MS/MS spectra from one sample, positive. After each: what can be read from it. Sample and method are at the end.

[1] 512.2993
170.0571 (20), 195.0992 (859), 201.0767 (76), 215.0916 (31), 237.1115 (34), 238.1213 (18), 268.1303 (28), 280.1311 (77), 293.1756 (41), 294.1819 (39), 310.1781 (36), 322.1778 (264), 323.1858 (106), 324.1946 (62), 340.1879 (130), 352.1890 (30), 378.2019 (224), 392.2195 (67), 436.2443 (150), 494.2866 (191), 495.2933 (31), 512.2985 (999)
[M+Na]+ of C28H43NO6; probably Borrelidin, CC1CC(C)CC(C)C(O)C(C#N)=CC=CCC(C2CCCC2C(=O)O)OC(=O)CC(O)C(C)C1 or a near isomer. Class: Macrolides and analogues. Observed at 4.0 min.
Chance of each structure for C28H43NO6 [M+Na]+: 37% Borrelidin, CC1CC(C)CC(C)C(O)C(C#N)=CC=CCC(C2CCCC2C(=O)O)OC(=O)CC(O)C(C)C1; 63% other
Peaks: m/z 512.2985 precursor; m/z 494.2866 C28H41NNaO5+ (H2O lost); m/z 436.2443 C25H35NNaO4+ (C3H8O2 lost); m/z 392.2195 C23H31NNaO3+; m/z 378.2019 C19H31NaO6+•; m/z 340.1879 C19H27NNaO3+; m/z 323.1858 C18H27O5+; m/z 322.1778 C19H25NNaO2+; m/z 310.1781 C18H25NNaO2+; m/z 294.1819 C18H25NNaO+; m/z 293.1756 C17H25O4+; m/z 280.1311 C16H19NNaO2+; m/z 201.0767 C9H13O5+; m/z 195.0992 C9H16NaO3+

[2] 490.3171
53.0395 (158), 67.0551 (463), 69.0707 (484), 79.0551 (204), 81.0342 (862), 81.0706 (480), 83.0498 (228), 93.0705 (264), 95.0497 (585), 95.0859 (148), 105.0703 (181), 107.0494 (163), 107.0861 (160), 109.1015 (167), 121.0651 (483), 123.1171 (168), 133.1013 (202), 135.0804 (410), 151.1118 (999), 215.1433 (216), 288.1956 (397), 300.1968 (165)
Best ion formula, uncertain: C28H44NO6+. Another ion of the same compound would help confirm this. Observed at 4.0 min.
Peaks: m/z 300.1968 C19H26NO2+; m/z 288.1956 C18H26NO2+; m/z 215.1433 C15H19O+; m/z 151.1118 C10H15O+; m/z 135.0804 C9H11O+; m/z 133.1013 C10H13+; m/z 123.1171 C9H15+; m/z 121.0651 C8H9O+; m/z 109.1015 C8H13+; m/z 107.0861 C8H11+; m/z 107.0494 C7H7O+; m/z 105.0703 C8H9+; m/z 95.0859 C7H11+; m/z 95.0497 C6H7O+; m/z 93.0705 C7H9+; m/z 83.0498 C5H7O+; m/z 81.0706 C6H9+; m/z 81.0342 C5H5O+; m/z 79.0551 C6H7+; m/z 69.0707 C5H9+; m/z 67.0551 C5H7+; m/z 53.0395 C4H5+

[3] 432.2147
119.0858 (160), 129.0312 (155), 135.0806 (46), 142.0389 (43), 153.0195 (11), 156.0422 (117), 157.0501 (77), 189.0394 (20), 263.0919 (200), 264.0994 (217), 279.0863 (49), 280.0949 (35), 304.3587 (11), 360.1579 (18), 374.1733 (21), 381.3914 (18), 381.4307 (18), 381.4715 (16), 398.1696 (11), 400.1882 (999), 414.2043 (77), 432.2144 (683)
Neutral losses: CH4O to 400.1882. Formula candidates: C20H35NO7P+ (score 0.77, explains 89%). The first would be C20H34NO7P as [M+H]+. Under C20H35NO7P+: main product ions: 414.2043 C20H33NO6P+, 400.1882 C19H31NO6P+, 264.0994 C10H19NO5P+, 157.0501 C7H9O4+, 156.0422 C3H11NO4P+, 135.0806 C9H11O+, 129.0312 C2H10O4P+, 119.0858 C9H11+. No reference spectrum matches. Observed at 4.0 min.

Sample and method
Source: Limonia acidissima
Mass spectrometer: Q Exactive
Preparation in this study: Leaves extracted with 100% ethyl acetate, C18 solid phase extraction, reverse phase C18 LC-MS on Q Exactive, positive electrospray ionization.
Sample: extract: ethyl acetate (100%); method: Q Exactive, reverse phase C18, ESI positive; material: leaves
Dataset: sdiv ecometabolomics toydataset
Repository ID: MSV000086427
